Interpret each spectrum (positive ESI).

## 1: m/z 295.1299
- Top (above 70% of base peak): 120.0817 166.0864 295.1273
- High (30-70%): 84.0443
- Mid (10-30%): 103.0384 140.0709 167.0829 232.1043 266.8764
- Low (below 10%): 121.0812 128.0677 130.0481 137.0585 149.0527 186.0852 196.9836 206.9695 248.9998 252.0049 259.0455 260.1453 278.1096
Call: Tentatively Glutamylphenylalanine, NC(CCC(=O)NC(Cc1ccccc1)C(=O)O)C(=O)O (C14H18N2O5, [M+H]+). A better scan would help confirm this. RT 2.1 min.
Structure candidates for C14H18N2O5 [M+H]+, most likely first: 0.52 Glutamylphenylalanine, NC(CCC(=O)NC(Cc1ccccc1)C(=O)O)C(=O)O | 0.48 other
Peak formulas, by exact mass: m/z 295.1273 C14H19N2O5+ (precursor) | m/z 166.0864 C9H12NO2+ | m/z 140.0709 C7H10NO2+ | m/z 137.0585 C8H9O2+ | m/z 103.0384 C4H7O3+ | m/z 84.0443 C4H6NO+

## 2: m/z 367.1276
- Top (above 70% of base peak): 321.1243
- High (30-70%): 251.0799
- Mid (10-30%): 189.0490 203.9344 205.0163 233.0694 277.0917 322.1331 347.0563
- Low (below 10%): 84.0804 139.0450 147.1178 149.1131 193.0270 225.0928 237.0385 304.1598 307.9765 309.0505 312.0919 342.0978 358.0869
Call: Ion formula probably C20H19N2O5+. A better scan would help confirm this. RT 2.2 min.

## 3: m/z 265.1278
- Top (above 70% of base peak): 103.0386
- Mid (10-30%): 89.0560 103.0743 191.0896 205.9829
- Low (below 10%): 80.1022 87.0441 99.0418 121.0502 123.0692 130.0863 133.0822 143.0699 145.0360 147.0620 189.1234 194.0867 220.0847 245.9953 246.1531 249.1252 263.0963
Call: Ion formula probably C11H21O7+. Possibly formed in the source. RT 2.2 min.
Peak formulas, by exact mass: m/z 143.0699 C7H11O3+ | m/z 121.0502 C4H9O4+ | m/z 103.0743 C5H11O2+ | m/z 103.0386 C4H7O3+ | m/z 87.0441 C4H7O2+

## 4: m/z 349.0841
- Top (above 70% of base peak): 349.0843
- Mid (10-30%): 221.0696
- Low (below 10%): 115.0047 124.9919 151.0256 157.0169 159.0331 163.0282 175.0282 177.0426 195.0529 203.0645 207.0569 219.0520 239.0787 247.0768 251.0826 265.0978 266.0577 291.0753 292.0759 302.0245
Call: Reads as metal adduct ion. RT 2.3 min.

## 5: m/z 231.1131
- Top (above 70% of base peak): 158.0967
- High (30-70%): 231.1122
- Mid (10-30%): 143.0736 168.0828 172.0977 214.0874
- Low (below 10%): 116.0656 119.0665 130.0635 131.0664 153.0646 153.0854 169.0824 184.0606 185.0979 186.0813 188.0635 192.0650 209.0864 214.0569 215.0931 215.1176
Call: C13H15N2O2+; most likely C13H14N2O2 as [M+H]+. No structure assigned. RT 2.3 min.
Structure candidates for C13H14N2O2 [M+H]+, most likely first: 0.15 Tetrahydroharman-3-carboxylic acid, CC1NC(C(=O)O)Cc2c1[nH]c1ccccc21 | 0.05 N-[2-(2-methyl-1H-indol-3-yl)ethyl]-2-oxoacetamide, Cc1[nH]c2ccccc2c1CCNC(=O)C=O | 0.80 other
Peak formulas, by exact mass: m/z 231.1122 C13H15N2O2+ (precursor) | m/z 158.0967 C11H12N+

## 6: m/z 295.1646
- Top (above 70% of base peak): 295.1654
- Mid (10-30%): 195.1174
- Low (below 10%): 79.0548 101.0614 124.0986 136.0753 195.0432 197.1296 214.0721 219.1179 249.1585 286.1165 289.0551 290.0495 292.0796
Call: Ion formula C15H23N2O4+; adduct and structure open. A better scan would help confirm this. RT 2.3 min.

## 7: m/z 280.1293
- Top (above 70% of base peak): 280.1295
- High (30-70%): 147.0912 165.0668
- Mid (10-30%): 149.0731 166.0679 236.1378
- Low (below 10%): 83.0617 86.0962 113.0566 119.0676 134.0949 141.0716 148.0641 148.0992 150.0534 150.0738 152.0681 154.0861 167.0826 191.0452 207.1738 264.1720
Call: Ion formula C13H18N3O4+; adduct and structure open. A better scan would help confirm this. RT 2.4 min.

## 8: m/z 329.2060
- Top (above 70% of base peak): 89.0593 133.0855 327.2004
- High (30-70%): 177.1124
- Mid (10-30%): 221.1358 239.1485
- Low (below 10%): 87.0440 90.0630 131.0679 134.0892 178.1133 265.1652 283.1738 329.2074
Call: Fragments with one fitting formula: 133.0855 C6H13O3+, 89.0593 C4H9O2+. Formula: undetermined. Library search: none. RT 2.4 min.

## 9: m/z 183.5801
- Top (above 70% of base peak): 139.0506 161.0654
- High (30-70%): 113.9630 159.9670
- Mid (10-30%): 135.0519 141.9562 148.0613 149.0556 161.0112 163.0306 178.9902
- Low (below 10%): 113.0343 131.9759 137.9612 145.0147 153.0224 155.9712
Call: Formula: undetermined. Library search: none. RT 2.4 min.

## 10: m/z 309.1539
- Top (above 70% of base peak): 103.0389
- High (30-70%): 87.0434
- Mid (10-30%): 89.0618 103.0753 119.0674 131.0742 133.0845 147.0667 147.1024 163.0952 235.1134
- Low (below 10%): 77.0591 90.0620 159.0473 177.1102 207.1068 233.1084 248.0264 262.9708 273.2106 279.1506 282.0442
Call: Ion formula probably C13H25O8+. A better scan would help confirm this. RT 2.4 min.
Structure candidates for C13H24O8 [M+H]+, most likely first: 0.06 O=C(O)CCOCCOCCOCCOCC1OCCO1 | 0.05 CCOC(=O)CCOCCOCCOCCOCC(=O)O | 0.03 O=C(OCCCCO)OCCCOC(=O)OCCCCO | 0.86 other
Peak formulas, by exact mass: m/z 163.0952 C7H15O4+ | m/z 103.0753 C5H11O2+ | m/z 103.0389 C4H7O3+ | m/z 87.0434 C4H7O2+ | m/z 77.0591 C3H9O2+

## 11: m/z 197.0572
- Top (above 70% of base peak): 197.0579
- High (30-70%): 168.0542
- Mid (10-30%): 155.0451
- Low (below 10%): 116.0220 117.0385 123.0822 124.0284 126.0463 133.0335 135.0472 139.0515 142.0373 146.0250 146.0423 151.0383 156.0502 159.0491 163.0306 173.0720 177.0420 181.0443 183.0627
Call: Ion formula probably C11H10NaO2+. This ion alone may not settle the call. RT 2.5 min.
Peak formulas, by exact mass: m/z 197.0579 C11H10NaO2+ (precursor) | m/z 168.0542 C10H9NaO+• | m/z 126.0463 C10H6+•

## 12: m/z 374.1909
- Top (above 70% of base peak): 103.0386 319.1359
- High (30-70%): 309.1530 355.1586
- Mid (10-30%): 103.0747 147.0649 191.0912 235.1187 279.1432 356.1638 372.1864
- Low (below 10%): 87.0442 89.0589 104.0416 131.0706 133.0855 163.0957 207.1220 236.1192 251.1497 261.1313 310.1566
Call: Fragments with one fitting formula: 147.0649 C6H11O4+, 133.0855 C6H13O3+, 103.0747 C5H11O2+, 103.0386 C4H7O3+. Formula: undetermined. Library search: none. RT 2.5 min.

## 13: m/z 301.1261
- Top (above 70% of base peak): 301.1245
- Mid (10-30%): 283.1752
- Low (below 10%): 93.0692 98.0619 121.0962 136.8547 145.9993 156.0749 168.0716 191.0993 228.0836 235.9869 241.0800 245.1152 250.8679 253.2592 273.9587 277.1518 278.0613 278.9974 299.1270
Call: Ion formula C12H22NaO7+; adduct and structure open. This ion alone may not settle the call. RT 2.5 min.

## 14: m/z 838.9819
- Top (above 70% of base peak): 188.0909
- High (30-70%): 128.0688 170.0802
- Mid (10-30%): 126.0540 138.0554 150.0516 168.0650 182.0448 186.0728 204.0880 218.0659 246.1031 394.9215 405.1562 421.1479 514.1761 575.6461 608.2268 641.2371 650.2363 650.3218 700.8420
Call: Fragments with one fitting formula: 170.0802 C8H12NO3+, 168.0650 C8H10NO3+. Formula: undetermined. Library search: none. RT 2.5 min.

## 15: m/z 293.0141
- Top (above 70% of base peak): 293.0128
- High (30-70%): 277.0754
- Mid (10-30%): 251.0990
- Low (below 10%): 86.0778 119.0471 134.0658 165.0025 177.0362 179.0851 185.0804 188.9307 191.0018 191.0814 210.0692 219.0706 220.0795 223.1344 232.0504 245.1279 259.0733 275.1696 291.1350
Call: Ion formula C9H10N4NaO2S2+; adduct and structure open. This ion alone may not settle the call. RT 2.6 min.

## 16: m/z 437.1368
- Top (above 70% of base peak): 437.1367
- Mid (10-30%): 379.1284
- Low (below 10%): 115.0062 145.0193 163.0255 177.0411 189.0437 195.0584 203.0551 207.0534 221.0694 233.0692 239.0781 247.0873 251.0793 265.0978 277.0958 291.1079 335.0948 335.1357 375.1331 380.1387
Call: Reads as metal adduct ion. RT 2.6 min.

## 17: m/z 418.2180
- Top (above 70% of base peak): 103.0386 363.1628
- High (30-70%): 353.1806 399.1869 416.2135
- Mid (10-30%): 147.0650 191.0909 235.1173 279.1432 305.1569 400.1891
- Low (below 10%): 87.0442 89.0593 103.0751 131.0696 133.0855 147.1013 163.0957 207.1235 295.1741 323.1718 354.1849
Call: Fragments with one fitting formula: 163.0957 C7H15O4+, 147.0650 C6H11O4+, 133.0855 C6H13O3+, 131.0696 C6H11O3+, 103.0751 C5H11O2+, 103.0386 C4H7O3+, 89.0593 C4H9O2+, 87.0442 C4H7O2+. Formula: undetermined. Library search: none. RT 2.6 min.

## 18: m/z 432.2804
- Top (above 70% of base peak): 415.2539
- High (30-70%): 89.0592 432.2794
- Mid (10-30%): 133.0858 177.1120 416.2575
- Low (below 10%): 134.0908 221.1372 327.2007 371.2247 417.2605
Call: Likely Nonaethylene glycol, OCCOCCOCCOCCOCCOCCOCCOCCOCCO (C18H38O10, [M+NH4]+). Class: Organooxygen compounds. RT 2.7 min.
Structure candidates for C18H38O10 [M+NH4]+, most likely first: 0.87 Nonaethylene glycol, OCCOCCOCCOCCOCCOCCOCCOCCOCCO | 0.13 other
Peak formulas, by exact mass: m/z 432.2794 C18H42NO10+ (precursor) | m/z 415.2539 C18H39O10+ | m/z 327.2007 C14H31O8+ (piece *OCCOCCOCCOCCOCCOCCOCCO) | m/z 221.1372 C10H21O5+ (piece *CCOCCOCCOCCOCCO) | m/z 177.1120 C8H17O4+ (piece *CCOCCOCCOCCO) | m/z 133.0858 C6H13O3+ (piece *CCOCCOCCO) | m/z 89.0592 C4H9O2+ (piece *CCOCCO)

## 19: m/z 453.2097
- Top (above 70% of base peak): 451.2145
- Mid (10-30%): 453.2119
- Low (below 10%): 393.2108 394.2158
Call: Ion formula C18H38KO10+; adduct and structure open. This ion alone may not settle the call. Some main peaks are unassigned, so the spectrum may be mixed. RT 2.7 min.

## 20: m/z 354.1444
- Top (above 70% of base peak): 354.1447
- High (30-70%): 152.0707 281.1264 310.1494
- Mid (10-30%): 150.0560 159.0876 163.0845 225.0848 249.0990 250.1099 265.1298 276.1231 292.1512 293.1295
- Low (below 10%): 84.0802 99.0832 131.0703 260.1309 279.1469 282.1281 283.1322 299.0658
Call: Ion formula probably C19H20N3O4+. A better scan would help confirm this. RT 2.7 min.

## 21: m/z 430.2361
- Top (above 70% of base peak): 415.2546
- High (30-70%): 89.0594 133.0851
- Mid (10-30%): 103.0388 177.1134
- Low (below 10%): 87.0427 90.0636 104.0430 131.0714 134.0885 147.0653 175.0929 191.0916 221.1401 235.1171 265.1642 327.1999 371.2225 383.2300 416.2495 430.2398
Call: Fragments with one fitting formula: 147.0653 C6H11O4+, 133.0851 C6H13O3+, 103.0388 C4H7O3+, 89.0594 C4H9O2+. Formula: undetermined. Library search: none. RT 2.7 min.

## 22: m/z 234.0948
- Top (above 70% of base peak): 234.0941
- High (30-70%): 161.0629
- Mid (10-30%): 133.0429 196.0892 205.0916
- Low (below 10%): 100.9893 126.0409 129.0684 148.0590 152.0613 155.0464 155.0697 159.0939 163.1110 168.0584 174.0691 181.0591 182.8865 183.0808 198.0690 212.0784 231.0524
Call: Fragments with one fitting formula: 155.0697 C8H11O3+. Formula: undetermined. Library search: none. RT 2.7 min.

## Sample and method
Organism: Homo sapiens
Acquired on: maXis
Study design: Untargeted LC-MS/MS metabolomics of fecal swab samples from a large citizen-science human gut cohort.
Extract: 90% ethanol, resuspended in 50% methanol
Material: feces
Clinical group: unhealthy (not otherwise specified)
Project: AmericanGut3K dataset
